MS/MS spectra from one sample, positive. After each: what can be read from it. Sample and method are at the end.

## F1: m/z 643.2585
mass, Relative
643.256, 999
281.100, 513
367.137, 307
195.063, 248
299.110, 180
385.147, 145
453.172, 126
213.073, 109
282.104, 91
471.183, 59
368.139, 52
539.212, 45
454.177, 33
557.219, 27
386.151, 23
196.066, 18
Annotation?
[M+Na]+ of C28H44O15, probably CC(O)CC(=O)OC(C)CC(=O)OC(C)CC(=O)OC(C)CC(=O)OC(C)CC(=O)OC(C)CC(=O)OC(C)CC(=O)O. Likely class: Carboxylic acids and derivatives. Eluted at 9.2 min.
Ranked candidates for C28H44O15 [M+Na]+: CC(O)CC(=O)OC(C)CC(=O)OC(C)CC(=O)OC(C)CC(=O)OC(C)CC(=O)OC(C)CC(=O)OC(C)CC(=O)O 80% | other 20%
Assigned peaks: 195.063: C8H12NaO4+ | 213.073: C8H14NaO5+ | 299.110: C12H20NaO7+ | 539.212: C26H35O12+ | 643.256: precursor

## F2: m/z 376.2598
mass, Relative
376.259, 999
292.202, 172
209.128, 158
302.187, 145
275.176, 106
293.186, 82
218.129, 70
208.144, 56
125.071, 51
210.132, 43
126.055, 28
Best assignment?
[M+H]+ of C21H33N3O3, probably CC(C)(C)C(=O)Nc1cc(NC(=O)C(C)(C)C)cc(NC(=O)C(C)(C)C)c1. Likely class: Benzene and substituted derivatives. Eluted at 9.5 min.
Ranked candidates for C21H33N3O3 [M+H]+: CC(C)(C)C(=O)Nc1cc(NC(=O)C(C)(C)C)cc(NC(=O)C(C)(C)C)c1 70% | other 30%
Assigned peaks: 125.071: C6H9N2O+ | 126.055: C6H8NO2+ | 208.144: C11H18N3O+ | 209.128: C11H17N2O2+ | 218.129: C12H16N3O+ | 275.176: C16H23N2O2+ | 293.186: C16H25N2O3+ (C5H9N lost) | 302.187: C19H26O3+• | 376.259: precursor

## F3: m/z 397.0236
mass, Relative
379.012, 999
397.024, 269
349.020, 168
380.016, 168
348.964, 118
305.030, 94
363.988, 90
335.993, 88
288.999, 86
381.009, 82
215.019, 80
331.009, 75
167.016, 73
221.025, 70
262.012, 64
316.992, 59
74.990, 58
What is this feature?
Reads as metal adduct ion. A better scan would help confirm this. Eluted at 9.5 min.

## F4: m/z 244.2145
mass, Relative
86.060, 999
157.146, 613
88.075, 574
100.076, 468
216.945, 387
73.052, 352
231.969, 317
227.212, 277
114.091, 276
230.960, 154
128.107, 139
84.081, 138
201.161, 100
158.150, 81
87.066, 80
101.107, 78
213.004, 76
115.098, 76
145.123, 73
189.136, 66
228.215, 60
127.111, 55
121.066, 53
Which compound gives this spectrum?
Small ions: 101.107 C5H13N2+. Formula: undetermined. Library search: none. Eluted at 9.2 min.

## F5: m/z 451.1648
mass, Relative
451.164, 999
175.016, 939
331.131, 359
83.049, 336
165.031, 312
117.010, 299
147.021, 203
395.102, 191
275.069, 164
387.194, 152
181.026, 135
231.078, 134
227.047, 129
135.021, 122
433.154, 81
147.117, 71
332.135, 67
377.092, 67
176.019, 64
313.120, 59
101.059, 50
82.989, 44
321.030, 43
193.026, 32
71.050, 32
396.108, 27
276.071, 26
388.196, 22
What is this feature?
Ion formula probably C19H33O8P2+. Eluted at 8.7 min.
Assigned peaks: 82.989: H4O3P+ | 83.049: C5H7O+ | 101.059: C5H9O2+ | 135.021: C4H8O3P+ | 147.021: C5H8O3P+ | 147.117: C11H15+ | 165.031: C5H10O4P+ | 175.016: C6H8O4P+ | 231.078: C10H16O4P+ | 313.120: C15H22O5P+ | 395.102: C15H25O8P2+ (C4H8 lost) | 433.154: C19H31O7P2+ (H2O lost) | 451.164: precursor

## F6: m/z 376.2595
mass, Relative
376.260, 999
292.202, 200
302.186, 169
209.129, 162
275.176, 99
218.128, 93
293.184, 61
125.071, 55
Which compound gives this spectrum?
Tentatively CC(C)(C)C(=O)Nc1cc(NC(=O)C(C)(C)C)cc(NC(=O)C(C)(C)C)c1 (C21H33N3O3, [M+H]+). Likely class: Benzene and substituted derivatives. Eluted at 9.5 min.
Ranked candidates for C21H33N3O3 [M+H]+: CC(C)(C)C(=O)Nc1cc(NC(=O)C(C)(C)C)cc(NC(=O)C(C)(C)C)c1 69% | other 31%
Assigned peaks: 125.071: C6H9N2O+ | 218.128: C12H16N3O+ | 293.184: C16H25N2O3+ (C5H9N lost) | 376.260: precursor

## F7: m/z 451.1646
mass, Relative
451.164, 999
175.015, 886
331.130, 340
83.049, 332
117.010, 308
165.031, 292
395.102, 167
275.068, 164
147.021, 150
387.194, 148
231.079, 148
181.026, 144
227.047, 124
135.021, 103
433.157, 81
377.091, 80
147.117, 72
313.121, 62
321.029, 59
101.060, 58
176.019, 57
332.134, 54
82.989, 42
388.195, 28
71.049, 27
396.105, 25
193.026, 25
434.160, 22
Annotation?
Ion formula probably C19H33O8P2+. Eluted at 8.7 min.
Assigned peaks: 82.989: H4O3P+ | 83.049: C5H7O+ | 101.060: C5H9O2+ | 135.021: C4H8O3P+ | 147.021: C5H8O3P+ | 147.117: C11H15+ | 165.031: C5H10O4P+ | 175.015: C6H8O4P+ | 181.026: C5H10O5P+ | 227.047: C10H12O4P+ | 231.079: C17H11O+ | 377.091: C15H23O7P2+ (C4H10O lost) | 395.102: C15H25O8P2+ (C4H8 lost) | 451.164: precursor

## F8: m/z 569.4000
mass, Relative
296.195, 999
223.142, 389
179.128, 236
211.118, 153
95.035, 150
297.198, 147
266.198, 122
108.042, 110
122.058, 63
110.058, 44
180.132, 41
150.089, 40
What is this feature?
Ion formula probably C26H54N6NaO6+. Eluted at 9.3 min.
Assigned peaks: 108.042: C4H7NNaO+ | 110.058: C4H9NNaO+ | 122.058: C5H9NNaO+ | 179.128: C9H15N4+ | 223.142: C10H20N2NaO2+

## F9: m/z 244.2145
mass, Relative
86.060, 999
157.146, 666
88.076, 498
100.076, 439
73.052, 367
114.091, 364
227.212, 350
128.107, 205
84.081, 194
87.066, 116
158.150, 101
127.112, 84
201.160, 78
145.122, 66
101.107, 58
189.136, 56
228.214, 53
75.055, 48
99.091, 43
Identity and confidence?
Small ions: 101.107 C5H13N2+. Formula: undetermined. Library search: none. Eluted at 9.4 min.

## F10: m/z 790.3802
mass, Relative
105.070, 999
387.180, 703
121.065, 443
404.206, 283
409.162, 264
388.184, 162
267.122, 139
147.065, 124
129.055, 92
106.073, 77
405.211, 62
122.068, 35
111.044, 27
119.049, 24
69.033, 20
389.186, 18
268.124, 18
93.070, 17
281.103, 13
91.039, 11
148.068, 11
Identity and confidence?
Small ions: 129.055 C6H9O3+, 121.065 C8H9O+, 105.070 C8H9+. Formula: undetermined. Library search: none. Eluted at 9.1 min.

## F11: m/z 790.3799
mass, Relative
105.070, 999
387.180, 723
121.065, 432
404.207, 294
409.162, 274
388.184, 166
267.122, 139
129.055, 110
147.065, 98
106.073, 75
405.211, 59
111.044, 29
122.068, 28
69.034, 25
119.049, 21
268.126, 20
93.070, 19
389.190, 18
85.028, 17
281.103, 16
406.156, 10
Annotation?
Ion formula probably C44H56NO12+. Another ion of the same compound would help confirm this. Eluted at 9.1 min.
Assigned peaks: 105.070: C8H9+ | 121.065: C8H9O+ | 129.055: C6H9O3+ | 147.065: C6H11O4+ | 267.122: C14H19O5+ | 387.180: C22H27O6+ | 404.207: C22H30NO6+ | 409.162: C24H25O6+

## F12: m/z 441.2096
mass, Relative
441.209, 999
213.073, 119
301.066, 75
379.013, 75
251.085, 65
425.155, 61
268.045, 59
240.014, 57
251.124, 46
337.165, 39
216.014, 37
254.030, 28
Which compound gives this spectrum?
Ion formula probably C20H34NaO9+. A better scan would help confirm this. Eluted at 9.5 min.

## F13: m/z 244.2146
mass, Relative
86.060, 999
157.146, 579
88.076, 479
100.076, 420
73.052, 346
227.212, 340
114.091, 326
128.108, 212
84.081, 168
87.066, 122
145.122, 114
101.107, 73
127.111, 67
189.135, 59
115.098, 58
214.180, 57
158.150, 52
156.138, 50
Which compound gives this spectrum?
Small ions: 101.107 C5H13N2+. Formula: undetermined. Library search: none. Eluted at 9.5 min.

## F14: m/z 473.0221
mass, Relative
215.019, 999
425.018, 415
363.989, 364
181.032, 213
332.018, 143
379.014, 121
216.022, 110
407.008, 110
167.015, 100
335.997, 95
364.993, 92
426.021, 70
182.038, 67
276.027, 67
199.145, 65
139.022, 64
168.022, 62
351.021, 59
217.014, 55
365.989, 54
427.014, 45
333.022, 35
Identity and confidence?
Probably not a sample metabolite as such: iron adduct ion, FeC14H20NO12Na+. Eluted at 9.4 min.

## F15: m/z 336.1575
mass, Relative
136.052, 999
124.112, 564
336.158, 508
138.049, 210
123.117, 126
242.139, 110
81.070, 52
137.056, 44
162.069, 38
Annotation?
Ion formula probably C15H27ClNO5+. Eluted at 9.5 min.
Ranked candidates for C15H26ClNO5 [M+H]+: CC1(C)CC(OC(=O)CCC(=O)O)CC(C)(C)N1OCCCl (in silico) 15% | other 85%
Assigned peaks: 81.070: C6H9+ | 123.117: C9H15+ | 124.112: C8H14N+ | 136.052: C5H11ClNO+ | 336.158: precursor

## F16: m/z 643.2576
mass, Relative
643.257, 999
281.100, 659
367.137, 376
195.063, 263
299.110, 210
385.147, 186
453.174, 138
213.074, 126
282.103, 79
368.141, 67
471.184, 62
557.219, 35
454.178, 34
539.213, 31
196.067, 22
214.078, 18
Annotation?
[M+Na]+ of C28H44O15, probably CC(O)CC(=O)OC(C)CC(=O)OC(C)CC(=O)OC(C)CC(=O)OC(C)CC(=O)OC(C)CC(=O)OC(C)CC(=O)O. Likely class: Carboxylic acids and derivatives. Eluted at 9.2 min.
Ranked candidates for C28H44O15 [M+Na]+: CC(O)CC(=O)OC(C)CC(=O)OC(C)CC(=O)OC(C)CC(=O)OC(C)CC(=O)OC(C)CC(=O)OC(C)CC(=O)O 80% | other 20%
Assigned peaks: 195.063: C8H12NaO4+ | 213.074: C8H14NaO5+ | 281.100: C14H17O6+ | 367.137: C18H23O8+ | 453.174: C22H29O10+ | 539.213: C26H35O12+ | 643.257: precursor

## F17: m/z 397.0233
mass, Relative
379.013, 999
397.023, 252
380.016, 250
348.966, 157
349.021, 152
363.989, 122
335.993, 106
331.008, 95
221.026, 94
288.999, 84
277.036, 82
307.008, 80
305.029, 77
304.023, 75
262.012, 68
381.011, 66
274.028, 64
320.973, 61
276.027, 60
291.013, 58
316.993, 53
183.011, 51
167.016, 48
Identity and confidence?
Reads as metal adduct ion. A better scan would help confirm this. Eluted at 9.5 min.

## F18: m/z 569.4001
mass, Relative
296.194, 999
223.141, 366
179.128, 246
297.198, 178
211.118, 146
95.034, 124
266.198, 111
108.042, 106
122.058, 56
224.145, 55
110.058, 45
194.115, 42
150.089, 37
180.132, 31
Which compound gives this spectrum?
Ion formula probably C26H54N6NaO6+. Eluted at 9.3 min.
Assigned peaks: 108.042: C4H7NNaO+ | 110.058: C4H9NNaO+ | 194.115: C9H17NNaO2+ | 211.118: C9H15N4O2+ | 223.141: C10H20N2NaO2+ | 266.198: C13H24N5O+ | 296.194: C13H27N3NaO3+

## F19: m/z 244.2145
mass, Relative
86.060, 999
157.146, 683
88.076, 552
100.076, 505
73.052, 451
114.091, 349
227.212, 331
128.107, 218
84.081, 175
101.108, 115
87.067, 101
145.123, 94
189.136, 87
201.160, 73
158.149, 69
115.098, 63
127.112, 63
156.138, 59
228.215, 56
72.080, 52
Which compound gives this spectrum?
Formula: undetermined. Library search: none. Eluted at 9.5 min.

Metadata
Source: Burkholderia cenocepacia
MS platform: impact II
Preparation in this study: Cultures extracted with ethyl acetate or C18 SPE; extracts analysed by UPLC-HRMS/MS on a Bruker impact II in positive mode.
Genotype: hmgA mutant (pyomelanin-producing)
Method: positive mode, impact II
Medium: M9 minimal medium
Extract: ethyl acetate
Strain: K56-2
Title: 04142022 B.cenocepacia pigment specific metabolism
